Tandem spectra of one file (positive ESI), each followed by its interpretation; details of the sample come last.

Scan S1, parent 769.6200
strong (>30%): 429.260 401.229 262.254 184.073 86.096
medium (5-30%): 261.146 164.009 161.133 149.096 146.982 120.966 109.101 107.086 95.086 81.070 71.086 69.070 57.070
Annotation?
Fragments with one fitting formula: 161.133 C12H17+, 109.101 C8H13+, 107.086 C8H11+, 95.086 C7H11+, 86.096 C5H12N+, 81.070 C6H9+, 71.086 C5H11+, 69.070 C5H9+, 57.070 C4H9+. No formula scored well. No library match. RT = 7.4 min

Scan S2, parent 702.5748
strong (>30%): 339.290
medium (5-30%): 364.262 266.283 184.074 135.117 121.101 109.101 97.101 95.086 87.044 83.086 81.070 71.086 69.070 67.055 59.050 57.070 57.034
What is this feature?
Fragments with one fitting formula: 135.117 C10H15+, 109.101 C8H13+, 97.101 C7H13+, 95.086 C7H11+, 87.044 C4H7O2+, 83.086 C6H11+, 81.070 C6H9+, 71.086 C5H11+, 69.070 C5H9+, 67.055 C5H7+, 59.050 C3H7O+, 57.070 C4H9+, 57.034 C3H5O+. Candidate ion formulas, none certain: C40H81NO6P+, score 0.22. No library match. RT = 7.5 min

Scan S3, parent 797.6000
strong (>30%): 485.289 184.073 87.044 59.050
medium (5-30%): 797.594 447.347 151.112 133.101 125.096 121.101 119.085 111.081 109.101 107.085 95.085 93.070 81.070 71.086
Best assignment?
Fragments with one fitting formula: 151.112 C10H15O+, 119.085 C9H11+, 109.101 C8H13+, 107.085 C8H11+, 95.085 C7H11+, 93.070 C7H9+, 87.044 C4H7O2+, 81.070 C6H9+, 71.086 C5H11+, 59.050 C3H7O+. No formula scored well. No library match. RT = 6.7 min

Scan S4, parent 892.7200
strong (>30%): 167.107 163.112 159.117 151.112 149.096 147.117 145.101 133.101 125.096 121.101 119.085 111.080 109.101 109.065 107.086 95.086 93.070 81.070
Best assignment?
Fragments with one fitting formula: 159.117 C12H15+, 147.117 C11H15+, 145.101 C11H13+, 119.085 C9H11+, 109.101 C8H13+, 109.065 C7H9O+, 107.086 C8H11+, 95.086 C7H11+, 93.070 C7H9+, 81.070 C6H9+. No formula scored well. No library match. RT = 6.7 min

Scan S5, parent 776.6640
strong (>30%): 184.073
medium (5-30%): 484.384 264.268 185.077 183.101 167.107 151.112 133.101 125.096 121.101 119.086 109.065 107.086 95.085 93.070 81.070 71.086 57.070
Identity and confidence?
Tentative composition C43H91N3O6P+. RT = 7.4 min.
Peaks:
  57.070 C4H9+
  71.086 C5H11+
  81.070 C6H9+
  93.070 C7H9+
  95.085 C7H11+
  107.086 C8H11+
  109.065 C7H9O+
  119.086 C9H11+
  151.112 C10H15O+
  167.107 C10H15O2+
  183.101 C10H15O3+
  184.073 C5H15NO4P+
  264.268 C18H34N+

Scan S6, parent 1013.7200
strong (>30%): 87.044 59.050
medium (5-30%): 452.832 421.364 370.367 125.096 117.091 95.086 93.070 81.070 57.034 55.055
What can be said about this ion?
Fragments with one fitting formula: 95.086 C7H11+, 93.070 C7H9+, 87.044 C4H7O2+, 81.070 C6H9+, 59.050 C3H7O+, 57.034 C3H5O+, 55.055 C4H7+. No formula scored well. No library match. RT = 7.1 min

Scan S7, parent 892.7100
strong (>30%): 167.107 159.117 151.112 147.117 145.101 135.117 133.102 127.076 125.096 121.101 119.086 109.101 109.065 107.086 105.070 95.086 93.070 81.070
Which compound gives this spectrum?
Fragments with one fitting formula: 159.117 C12H15+, 147.117 C11H15+, 145.101 C11H13+, 135.117 C10H15+, 119.086 C9H11+, 109.101 C8H13+, 107.086 C8H11+, 105.070 C8H9+, 95.086 C7H11+, 93.070 C7H9+, 81.070 C6H9+. No formula scored well. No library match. RT = 6.3 min

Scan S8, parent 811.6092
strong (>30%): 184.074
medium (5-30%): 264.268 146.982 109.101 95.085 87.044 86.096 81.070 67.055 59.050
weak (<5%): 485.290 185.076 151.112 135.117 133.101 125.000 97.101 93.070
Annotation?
Fragments with one fitting formula: 109.101 C8H13+, 95.085 C7H11+, 87.044 C4H7O2+, 86.096 C5H12N+, 81.070 C6H9+, 67.055 C5H7+, 59.050 C3H7O+. No formula scored well. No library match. RT = 7.6 min

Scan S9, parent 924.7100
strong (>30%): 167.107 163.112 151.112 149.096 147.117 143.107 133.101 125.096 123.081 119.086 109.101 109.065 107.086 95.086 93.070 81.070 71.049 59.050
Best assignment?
Fragments with one fitting formula: 163.112 C11H15O+, 147.117 C11H15+, 119.086 C9H11+, 109.101 C8H13+, 107.086 C8H11+, 95.086 C7H11+, 93.070 C7H9+, 81.070 C6H9+, 71.049 C4H7O+, 59.050 C3H7O+. No formula scored well. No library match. RT = 6.1 min

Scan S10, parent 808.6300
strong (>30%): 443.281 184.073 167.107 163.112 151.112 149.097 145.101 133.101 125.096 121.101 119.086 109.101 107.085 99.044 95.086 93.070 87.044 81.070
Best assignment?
Fragments with one fitting formula: 149.097 C10H13O+, 145.101 C11H13+, 119.086 C9H11+, 109.101 C8H13+, 107.085 C8H11+, 95.086 C7H11+, 93.070 C7H9+, 87.044 C4H7O2+, 81.070 C6H9+. No formula scored well. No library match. RT = 6.1 min

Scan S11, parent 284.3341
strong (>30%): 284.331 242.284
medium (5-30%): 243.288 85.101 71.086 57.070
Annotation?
Fragments with one fitting formula: 71.086 C5H11+, 57.070 C4H9+. No formula scored well. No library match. RT = 7.4 min

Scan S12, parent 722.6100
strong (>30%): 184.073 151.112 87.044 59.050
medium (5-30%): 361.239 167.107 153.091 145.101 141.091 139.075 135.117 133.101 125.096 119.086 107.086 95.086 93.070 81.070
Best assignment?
Fragments with one fitting formula: 151.112 C10H15O+, 145.101 C11H13+, 135.117 C10H15+, 119.086 C9H11+, 107.086 C8H11+, 95.086 C7H11+, 93.070 C7H9+, 87.044 C4H7O2+, 81.070 C6H9+, 59.050 C3H7O+. No formula scored well. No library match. RT = 6.9 min

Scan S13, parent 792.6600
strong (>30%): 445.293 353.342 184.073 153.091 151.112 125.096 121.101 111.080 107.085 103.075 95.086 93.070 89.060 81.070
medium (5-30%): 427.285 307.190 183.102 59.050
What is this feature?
Fragments with one fitting formula: 107.085 C8H11+, 95.086 C7H11+, 93.070 C7H9+, 89.060 C4H9O2+, 81.070 C6H9+, 59.050 C3H7O+. Often a marker: 89.060 (polyethylene glycol unit); isomers are possible. No formula scored well. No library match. RT = 7.3 min

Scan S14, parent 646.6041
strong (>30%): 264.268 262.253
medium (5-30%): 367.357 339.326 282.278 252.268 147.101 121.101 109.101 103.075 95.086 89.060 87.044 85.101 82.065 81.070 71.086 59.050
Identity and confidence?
Fragments with one fitting formula: 109.101 C8H13+, 95.086 C7H11+, 89.060 C4H9O2+, 87.044 C4H7O2+, 85.101 C6H13+, 82.065 C5H8N+, 81.070 C6H9+, 71.086 C5H11+, 59.050 C3H7O+. No formula scored well. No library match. RT = 7.0 min

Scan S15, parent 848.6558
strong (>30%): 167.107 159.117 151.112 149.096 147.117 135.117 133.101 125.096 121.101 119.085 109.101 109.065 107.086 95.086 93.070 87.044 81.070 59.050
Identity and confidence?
Fragments with one fitting formula: 159.117 C12H15+, 147.117 C11H15+, 135.117 C10H15+, 119.085 C9H11+, 109.101 C8H13+, 109.065 C7H9O+, 107.086 C8H11+, 95.086 C7H11+, 93.070 C7H9+, 87.044 C4H7O2+, 81.070 C6H9+, 59.050 C3H7O+. No formula scored well. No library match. RT = 6.6 min

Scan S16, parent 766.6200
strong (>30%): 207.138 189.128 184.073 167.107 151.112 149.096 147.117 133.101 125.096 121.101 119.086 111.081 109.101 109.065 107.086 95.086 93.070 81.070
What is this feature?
Fragments with one fitting formula: 147.117 C11H15+, 119.086 C9H11+, 109.101 C8H13+, 107.086 C8H11+, 95.086 C7H11+, 93.070 C7H9+, 81.070 C6H9+. No formula scored well. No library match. RT = 6.2 min

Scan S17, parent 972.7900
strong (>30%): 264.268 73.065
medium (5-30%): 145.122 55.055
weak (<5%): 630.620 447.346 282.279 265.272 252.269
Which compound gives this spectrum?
Fragments with one fitting formula: 73.065 C4H9O+, 55.055 C4H7+. No formula scored well. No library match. RT = 5.7 min

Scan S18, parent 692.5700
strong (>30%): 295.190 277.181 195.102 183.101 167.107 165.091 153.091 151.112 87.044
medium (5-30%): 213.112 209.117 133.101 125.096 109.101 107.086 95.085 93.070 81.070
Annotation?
Fragments with one fitting formula: 109.101 C8H13+, 107.086 C8H11+, 95.085 C7H11+, 93.070 C7H9+, 87.044 C4H7O2+, 81.070 C6H9+. Candidate ion formulas, none certain: C38H78NO9+, score 0.16. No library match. RT = 6.7 min

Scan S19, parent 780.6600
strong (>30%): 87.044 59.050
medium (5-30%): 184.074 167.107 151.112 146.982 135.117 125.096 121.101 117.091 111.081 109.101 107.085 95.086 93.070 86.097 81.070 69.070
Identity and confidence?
Fragments with one fitting formula: 135.117 C10H15+, 109.101 C8H13+, 107.085 C8H11+, 95.086 C7H11+, 93.070 C7H9+, 87.044 C4H7O2+, 86.097 C5H12N+, 81.070 C6H9+, 69.070 C5H9+, 59.050 C3H7O+. No formula scored well. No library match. RT = 7.6 min

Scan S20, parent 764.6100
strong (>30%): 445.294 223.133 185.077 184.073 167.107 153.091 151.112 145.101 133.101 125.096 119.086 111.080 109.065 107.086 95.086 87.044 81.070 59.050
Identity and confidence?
Fragments with one fitting formula: 145.101 C11H13+, 119.086 C9H11+, 107.086 C8H11+, 95.086 C7H11+, 87.044 C4H7O2+, 81.070 C6H9+, 59.050 C3H7O+. No formula scored well. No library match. RT = 6.3 min

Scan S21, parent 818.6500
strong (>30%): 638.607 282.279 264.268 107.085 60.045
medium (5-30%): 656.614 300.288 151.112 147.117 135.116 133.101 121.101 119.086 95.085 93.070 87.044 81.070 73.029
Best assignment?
Fragments with one fitting formula: 147.117 C11H15+, 135.116 C10H15+, 119.086 C9H11+, 107.085 C8H11+, 95.085 C7H11+, 93.070 C7H9+, 87.044 C4H7O2+, 81.070 C6H9+, 73.029 C3H5O2+, 60.045 C2H6NO+. No formula scored well. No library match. RT = 6.8 min

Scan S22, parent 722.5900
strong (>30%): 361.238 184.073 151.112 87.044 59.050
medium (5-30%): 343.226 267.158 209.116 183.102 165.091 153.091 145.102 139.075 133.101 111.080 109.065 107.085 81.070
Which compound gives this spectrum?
Fragments with one fitting formula: 151.112 C10H15O+, 145.102 C11H13+, 107.085 C8H11+, 87.044 C4H7O2+, 81.070 C6H9+, 59.050 C3H7O+. Candidate ion formulas, none certain: C38H80N3O9+, score 0.40. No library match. RT = 6.9 min

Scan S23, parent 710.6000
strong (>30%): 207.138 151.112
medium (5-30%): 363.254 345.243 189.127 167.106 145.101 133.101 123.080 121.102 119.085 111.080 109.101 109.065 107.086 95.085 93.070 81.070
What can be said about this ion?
Fragments with one fitting formula: 145.101 C11H13+, 119.085 C9H11+, 109.101 C8H13+, 107.086 C8H11+, 95.085 C7H11+, 93.070 C7H9+, 81.070 C6H9+. No formula scored well. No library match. RT = 6.9 min

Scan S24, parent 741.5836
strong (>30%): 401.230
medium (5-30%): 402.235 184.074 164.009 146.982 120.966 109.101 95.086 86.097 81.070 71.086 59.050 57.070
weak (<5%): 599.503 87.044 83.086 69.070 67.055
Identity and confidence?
Fragments with one fitting formula: 109.101 C8H13+, 95.086 C7H11+, 86.097 C5H12N+, 81.070 C6H9+, 71.086 C5H11+, 59.050 C3H7O+, 57.070 C4H9+. No formula scored well. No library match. RT = 7.7 min

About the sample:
Organism or sample type: Homo sapiens
Mass spectrometer: Q Exactive
Sample: clinical group: healthy; method: C18 positive ESI, Q Exactive; extract: ethanol-water (9:1); material: arm skin
Data set: Amerindians UrbanizationGradient
